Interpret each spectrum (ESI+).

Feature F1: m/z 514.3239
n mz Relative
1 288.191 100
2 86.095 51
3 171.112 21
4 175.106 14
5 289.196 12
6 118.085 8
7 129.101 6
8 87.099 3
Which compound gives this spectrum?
Fragments with one fitting formula: 118.085 C5H12NO2+, 86.095 C5H12N+. Often a marker: 86.095 (leucine or isoleucine immonium); isomers are possible. tR 123 s.

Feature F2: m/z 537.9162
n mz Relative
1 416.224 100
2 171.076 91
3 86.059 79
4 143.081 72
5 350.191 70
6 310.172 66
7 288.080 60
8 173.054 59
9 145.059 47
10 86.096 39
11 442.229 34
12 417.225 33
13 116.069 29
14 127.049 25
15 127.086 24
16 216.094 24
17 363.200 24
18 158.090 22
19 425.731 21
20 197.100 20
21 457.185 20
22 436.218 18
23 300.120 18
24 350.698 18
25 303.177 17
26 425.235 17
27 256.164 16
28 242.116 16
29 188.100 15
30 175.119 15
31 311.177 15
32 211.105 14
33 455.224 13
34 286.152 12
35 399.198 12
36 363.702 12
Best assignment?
Fragments with one fitting formula: 145.059 C5H9N2O3+, 86.096 C5H12N+, 86.059 C4H8NO+. Often a marker: 86.096 (leucine or isoleucine immonium); isomers are possible. tR 124 s.

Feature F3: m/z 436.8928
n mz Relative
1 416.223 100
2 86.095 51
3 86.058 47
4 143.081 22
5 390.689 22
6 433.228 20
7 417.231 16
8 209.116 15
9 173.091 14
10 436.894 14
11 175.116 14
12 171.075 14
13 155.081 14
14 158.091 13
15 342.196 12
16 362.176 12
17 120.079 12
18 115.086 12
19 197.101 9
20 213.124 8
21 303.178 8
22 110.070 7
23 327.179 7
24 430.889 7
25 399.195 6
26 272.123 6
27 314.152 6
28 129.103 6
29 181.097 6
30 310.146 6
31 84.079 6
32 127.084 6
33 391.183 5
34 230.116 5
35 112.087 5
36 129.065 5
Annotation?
Fragments with one fitting formula: 115.086 C5H11N2O+, 86.095 C5H12N+. Often a marker: 86.095 (leucine or isoleucine immonium); isomers are possible. tR 125 s.

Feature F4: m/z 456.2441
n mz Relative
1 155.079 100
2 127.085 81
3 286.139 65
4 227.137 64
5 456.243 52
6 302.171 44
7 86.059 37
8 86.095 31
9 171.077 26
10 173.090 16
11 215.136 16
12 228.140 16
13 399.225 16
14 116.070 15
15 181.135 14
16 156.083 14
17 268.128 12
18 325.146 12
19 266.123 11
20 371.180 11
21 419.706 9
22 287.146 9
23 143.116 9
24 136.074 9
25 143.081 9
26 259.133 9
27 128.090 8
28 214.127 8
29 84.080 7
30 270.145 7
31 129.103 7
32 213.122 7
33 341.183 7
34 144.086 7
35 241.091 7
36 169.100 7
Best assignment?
Likely formula C20H33N5O7 ([M+H]+, ion C20H34N5O7+). This scan alone may not settle the call. Confidence 0.77. tR 125 s.
Candidates for C20H33N5O7 [M+H]+, with the chance of each: 12% CC(C)C(NC(=O)C1CCCN1C(=O)C(CO)NC(=O)C1CCCN1C(=O)CN)C(=O)O (in silico); 88% something else
Peak formulas, by exact mass: 84.080 C5H10N+; 86.059 C4H8NO+; 86.095 C5H12N+; 116.070 C5H10NO2+; 127.085 C6H11N2O+; 143.081 C6H11N2O2+; 155.079 C5H9N5O+•; 169.100 C13H13+; 171.077 C7H11N2O3+; 213.122 C10H17N2O3+; 241.091 C9H13N4O4+; 259.133 C16H19O3+; 268.128 C12H18N3O4+; 270.145 C12H20N3O4+; 286.139 C12H20N3O5+; 371.180 C17H27N2O7+; 399.225 C18H31N4O6+; 456.243 C20H34N5O7+ precursor

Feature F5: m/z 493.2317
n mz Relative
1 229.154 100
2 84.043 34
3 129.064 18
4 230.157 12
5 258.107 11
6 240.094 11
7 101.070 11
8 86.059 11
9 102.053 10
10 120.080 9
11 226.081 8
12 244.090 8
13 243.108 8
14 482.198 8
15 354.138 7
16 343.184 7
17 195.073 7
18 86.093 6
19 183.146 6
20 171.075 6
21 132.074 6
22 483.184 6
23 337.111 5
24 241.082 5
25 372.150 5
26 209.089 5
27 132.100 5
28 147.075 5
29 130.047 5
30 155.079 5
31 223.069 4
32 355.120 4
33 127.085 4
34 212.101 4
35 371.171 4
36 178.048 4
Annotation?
Fragments with one fitting formula: 101.070 C4H9N2O+, 86.059 C4H8NO+. tR 127 s.

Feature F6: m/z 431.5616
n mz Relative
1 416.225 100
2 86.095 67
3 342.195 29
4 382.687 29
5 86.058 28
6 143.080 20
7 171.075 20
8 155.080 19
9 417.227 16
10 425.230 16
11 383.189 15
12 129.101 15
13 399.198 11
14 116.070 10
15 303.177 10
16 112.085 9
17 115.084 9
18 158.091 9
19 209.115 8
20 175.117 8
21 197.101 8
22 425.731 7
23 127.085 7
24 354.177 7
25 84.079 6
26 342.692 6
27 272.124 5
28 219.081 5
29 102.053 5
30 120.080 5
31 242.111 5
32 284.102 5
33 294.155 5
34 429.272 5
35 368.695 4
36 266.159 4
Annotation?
Fragments with one fitting formula: 116.070 C5H10NO2+, 86.095 C5H12N+, 84.079 C5H10N+. Often a marker: 86.095 (leucine or isoleucine immonium); isomers are possible. tR 129 s.

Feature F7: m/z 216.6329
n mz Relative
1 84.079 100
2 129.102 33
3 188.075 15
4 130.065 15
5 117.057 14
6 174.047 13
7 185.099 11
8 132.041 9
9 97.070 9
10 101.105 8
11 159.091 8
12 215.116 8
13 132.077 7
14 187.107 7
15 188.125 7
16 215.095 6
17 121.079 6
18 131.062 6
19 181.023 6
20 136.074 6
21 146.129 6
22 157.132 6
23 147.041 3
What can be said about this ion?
Unknown. tR 129 s.

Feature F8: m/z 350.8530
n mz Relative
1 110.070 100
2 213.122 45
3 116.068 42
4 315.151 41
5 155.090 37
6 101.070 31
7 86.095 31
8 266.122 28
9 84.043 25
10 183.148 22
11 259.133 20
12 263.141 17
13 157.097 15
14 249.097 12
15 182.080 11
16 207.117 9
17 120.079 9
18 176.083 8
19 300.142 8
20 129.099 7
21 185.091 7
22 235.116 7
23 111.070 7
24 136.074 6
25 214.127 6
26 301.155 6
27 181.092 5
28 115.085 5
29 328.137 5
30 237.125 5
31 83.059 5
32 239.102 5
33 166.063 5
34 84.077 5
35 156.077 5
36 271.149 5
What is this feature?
Fragments with one fitting formula: 115.085 C5H11N2O+, 101.070 C4H9N2O+. tR 130 s.

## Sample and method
Study organism: Homo sapiens
MS platform: maXis
Sample: material: culture supernatant; method: C18 reverse phase, positive ESI, maXis Impact HD; extract: SPE, 100% methanol elution; strain: Clostridium cadaveris CC44 001G; medium: brain heart infusion broth; setting: anaerobic
Title: HMP cultures full set
